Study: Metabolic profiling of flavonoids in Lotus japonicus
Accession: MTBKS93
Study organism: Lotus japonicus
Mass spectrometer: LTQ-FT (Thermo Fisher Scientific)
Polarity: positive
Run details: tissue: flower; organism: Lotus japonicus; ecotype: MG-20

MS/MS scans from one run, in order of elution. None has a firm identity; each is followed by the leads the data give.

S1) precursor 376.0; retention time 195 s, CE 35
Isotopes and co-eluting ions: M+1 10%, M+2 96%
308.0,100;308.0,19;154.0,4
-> [M+H]+ of C15H16Cl3N3O2; probably Prochloraz, CCCN(CCOc1c(Cl)cc(Cl)cc1Cl)C(=O)n1ccnc1 or a near isomer. Estimated probability 0.80.
Chance of each structure for C15H16Cl3N3O2 [M+H]+: Prochloraz, CCCN(CCOc1c(Cl)cc(Cl)cc1Cl)C(=O)n1ccnc1 (49%); other (51%)

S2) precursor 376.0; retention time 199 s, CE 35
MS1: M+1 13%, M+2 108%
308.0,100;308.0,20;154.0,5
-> [M+H]+ of C15H16Cl3N3O2; probably Prochloraz, CCCN(CCOc1c(Cl)cc(Cl)cc1Cl)C(=O)n1ccnc1 or a near isomer. Estimated probability 0.80.
Chance of each structure for C15H16Cl3N3O2 [M+H]+: Prochloraz, CCCN(CCOc1c(Cl)cc(Cl)cc1Cl)C(=O)n1ccnc1 (49%); other (51%)

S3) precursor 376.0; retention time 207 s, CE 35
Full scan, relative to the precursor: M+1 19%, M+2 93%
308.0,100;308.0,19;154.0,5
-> [M+H]+ of C15H16Cl3N3O2; probably Prochloraz, CCCN(CCOc1c(Cl)cc(Cl)cc1Cl)C(=O)n1ccnc1 or a near isomer. Estimated probability 0.80.
Chance of each structure for C15H16Cl3N3O2 [M+H]+: Prochloraz, CCCN(CCOc1c(Cl)cc(Cl)cc1Cl)C(=O)n1ccnc1 (49%); other (51%)

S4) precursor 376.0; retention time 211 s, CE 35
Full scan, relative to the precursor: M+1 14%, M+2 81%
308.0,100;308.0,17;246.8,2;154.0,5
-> [M+H]+ of C15H16Cl3N3O2; probably Prochloraz, CCCN(CCOc1c(Cl)cc(Cl)cc1Cl)C(=O)n1ccnc1 or a near isomer. Estimated probability 0.77.
Chance of each structure for C15H16Cl3N3O2 [M+H]+: Prochloraz, CCCN(CCOc1c(Cl)cc(Cl)cc1Cl)C(=O)n1ccnc1 (47%); other (53%)

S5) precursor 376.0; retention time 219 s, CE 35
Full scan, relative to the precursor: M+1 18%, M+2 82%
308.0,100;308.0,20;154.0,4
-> [M+H]+ of C15H16Cl3N3O2; probably Prochloraz, CCCN(CCOc1c(Cl)cc(Cl)cc1Cl)C(=O)n1ccnc1 or a near isomer. Estimated probability 0.77.
Chance of each structure for C15H16Cl3N3O2 [M+H]+: Prochloraz, CCCN(CCOc1c(Cl)cc(Cl)cc1Cl)C(=O)n1ccnc1 (47%); other (53%)

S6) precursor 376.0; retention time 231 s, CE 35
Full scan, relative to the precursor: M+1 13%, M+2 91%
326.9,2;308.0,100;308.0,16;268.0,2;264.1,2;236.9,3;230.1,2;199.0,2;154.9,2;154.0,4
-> [M+H]+ of C15H16Cl3N3O2; probably Prochloraz, CCCN(CCOc1c(Cl)cc(Cl)cc1Cl)C(=O)n1ccnc1 or a near isomer. Estimated probability 0.76.
Chance of each structure for C15H16Cl3N3O2 [M+H]+: Prochloraz, CCCN(CCOc1c(Cl)cc(Cl)cc1Cl)C(=O)n1ccnc1 (46%); other (54%)

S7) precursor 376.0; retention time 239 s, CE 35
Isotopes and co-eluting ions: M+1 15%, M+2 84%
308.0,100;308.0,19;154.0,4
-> [M+H]+ of C15H16Cl3N3O2; probably Prochloraz, CCCN(CCOc1c(Cl)cc(Cl)cc1Cl)C(=O)n1ccnc1 or a near isomer. Estimated probability 0.80.
Chance of each structure for C15H16Cl3N3O2 [M+H]+: Prochloraz, CCCN(CCOc1c(Cl)cc(Cl)cc1Cl)C(=O)n1ccnc1 (49%); other (51%)

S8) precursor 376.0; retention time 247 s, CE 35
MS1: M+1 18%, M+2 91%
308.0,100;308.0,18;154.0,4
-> [M+H]+ of C15H16Cl3N3O2; probably Prochloraz, CCCN(CCOc1c(Cl)cc(Cl)cc1Cl)C(=O)n1ccnc1 or a near isomer. Estimated probability 0.80.
Chance of each structure for C15H16Cl3N3O2 [M+H]+: Prochloraz, CCCN(CCOc1c(Cl)cc(Cl)cc1Cl)C(=O)n1ccnc1 (49%); other (51%)

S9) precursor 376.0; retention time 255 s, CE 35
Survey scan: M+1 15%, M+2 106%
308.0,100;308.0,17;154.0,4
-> [M+H]+ of C15H16Cl3N3O2; probably Prochloraz, CCCN(CCOc1c(Cl)cc(Cl)cc1Cl)C(=O)n1ccnc1 or a near isomer. Estimated probability 0.79.
Chance of each structure for C15H16Cl3N3O2 [M+H]+: Prochloraz, CCCN(CCOc1c(Cl)cc(Cl)cc1Cl)C(=O)n1ccnc1 (48%); other (52%)

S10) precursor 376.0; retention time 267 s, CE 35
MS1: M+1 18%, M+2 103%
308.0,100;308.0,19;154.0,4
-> [M+H]+ of C15H16Cl3N3O2; probably Prochloraz, CCCN(CCOc1c(Cl)cc(Cl)cc1Cl)C(=O)n1ccnc1 or a near isomer. Estimated probability 0.79.
Chance of each structure for C15H16Cl3N3O2 [M+H]+: Prochloraz, CCCN(CCOc1c(Cl)cc(Cl)cc1Cl)C(=O)n1ccnc1 (48%); other (52%)

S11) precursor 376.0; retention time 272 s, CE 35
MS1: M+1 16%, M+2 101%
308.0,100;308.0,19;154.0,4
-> [M+H]+ of C15H16Cl3N3O2; probably Prochloraz, CCCN(CCOc1c(Cl)cc(Cl)cc1Cl)C(=O)n1ccnc1 or a near isomer. Estimated probability 0.79.
Chance of each structure for C15H16Cl3N3O2 [M+H]+: Prochloraz, CCCN(CCOc1c(Cl)cc(Cl)cc1Cl)C(=O)n1ccnc1 (48%); other (52%)

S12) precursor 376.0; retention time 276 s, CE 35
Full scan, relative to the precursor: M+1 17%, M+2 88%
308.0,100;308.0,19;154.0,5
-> [M+H]+ of C15H16Cl3N3O2; probably Prochloraz, CCCN(CCOc1c(Cl)cc(Cl)cc1Cl)C(=O)n1ccnc1 or a near isomer. Estimated probability 0.80.
Chance of each structure for C15H16Cl3N3O2 [M+H]+: Prochloraz, CCCN(CCOc1c(Cl)cc(Cl)cc1Cl)C(=O)n1ccnc1 (49%); other (51%)

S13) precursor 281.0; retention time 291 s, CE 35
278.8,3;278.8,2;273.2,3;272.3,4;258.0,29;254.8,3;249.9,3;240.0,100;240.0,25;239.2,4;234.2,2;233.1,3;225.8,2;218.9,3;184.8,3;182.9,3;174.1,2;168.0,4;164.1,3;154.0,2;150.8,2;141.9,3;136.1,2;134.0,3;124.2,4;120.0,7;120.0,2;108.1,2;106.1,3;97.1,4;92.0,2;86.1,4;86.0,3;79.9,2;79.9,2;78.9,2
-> Likely inorganic or metal-containing ion. Estimated probability 0.65.

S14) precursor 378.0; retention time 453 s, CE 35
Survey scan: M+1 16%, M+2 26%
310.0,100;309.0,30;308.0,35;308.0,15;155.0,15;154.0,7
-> The ion is C15H17Cl3N3O2+. What was isolated is the M+2 isotope of that ion.

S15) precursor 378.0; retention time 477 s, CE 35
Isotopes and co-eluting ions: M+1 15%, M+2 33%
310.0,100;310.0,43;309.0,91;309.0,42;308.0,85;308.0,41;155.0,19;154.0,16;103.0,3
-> Best ion formula, uncertain: C15H17Cl3N3O2+. What was isolated is the M+2 isotope of that ion.

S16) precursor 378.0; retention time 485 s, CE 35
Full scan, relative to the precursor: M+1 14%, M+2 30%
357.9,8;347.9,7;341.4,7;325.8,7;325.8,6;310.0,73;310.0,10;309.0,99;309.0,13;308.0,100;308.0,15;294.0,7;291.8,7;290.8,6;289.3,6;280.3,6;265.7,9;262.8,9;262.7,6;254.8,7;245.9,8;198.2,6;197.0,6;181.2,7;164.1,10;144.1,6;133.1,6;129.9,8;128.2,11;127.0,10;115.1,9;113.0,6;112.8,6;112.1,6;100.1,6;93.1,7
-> Best ion formula, uncertain: C15H17Cl3N3O2+. What was isolated is the M+2 isotope of that ion.
